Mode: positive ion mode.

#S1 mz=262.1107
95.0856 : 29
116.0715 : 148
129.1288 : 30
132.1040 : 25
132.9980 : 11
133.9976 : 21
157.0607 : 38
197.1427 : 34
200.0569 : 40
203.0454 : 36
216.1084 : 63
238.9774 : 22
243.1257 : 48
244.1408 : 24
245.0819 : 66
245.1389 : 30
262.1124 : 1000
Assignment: By mass alone: 116.0715 C5H10NO2+, 95.0856 C7H11+. Formula: undetermined. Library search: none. Retention time: 2.3 min.

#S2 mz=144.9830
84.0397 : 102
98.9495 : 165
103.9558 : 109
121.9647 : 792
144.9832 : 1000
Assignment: The ion is C5H2N2NaS+. Retention time: 1.9 min.

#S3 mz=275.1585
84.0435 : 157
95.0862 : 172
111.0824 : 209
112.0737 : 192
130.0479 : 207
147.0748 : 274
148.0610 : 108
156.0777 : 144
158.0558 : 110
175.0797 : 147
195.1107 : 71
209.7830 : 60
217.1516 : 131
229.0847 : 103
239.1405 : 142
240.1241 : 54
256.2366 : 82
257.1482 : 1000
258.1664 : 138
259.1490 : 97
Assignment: Tentative composition C12H23N2O5+. A better scan would help confirm this. Retention time: 2.0 min.
Structure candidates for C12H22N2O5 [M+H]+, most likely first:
  N(2)-(3-hydroxy-3-methylhexanoyl)-glutamine, CCCC(C)(O)CC(=O)NC(CCC(N)=O)C(=O)O: 0.32
  none of these: 0.68
Fragment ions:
  257.1482 C12H21N2O4+ (H2O lost)
  240.1241 C12H18NO4+ (H2O + NH3 lost)
  239.1405 C12H19N2O3+ (2 H2O lost)
  148.0610 C5H10NO4+ (C7H13NO lost)
  147.0748 C5H11N2O3+ (C7H12O2 lost)
  95.0862 C7H11+ (C5H12N2O5 lost)
  84.0435 C4H6NO+ (C8H17NO4 lost)

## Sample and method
Organism: Homo sapiens
Acquired on: maXis
Preparation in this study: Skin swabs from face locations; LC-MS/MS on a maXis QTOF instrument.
Time: day 14, 88 hours after use
Treatment: Colgate facial cleanser
Material: facial skin swab
Project: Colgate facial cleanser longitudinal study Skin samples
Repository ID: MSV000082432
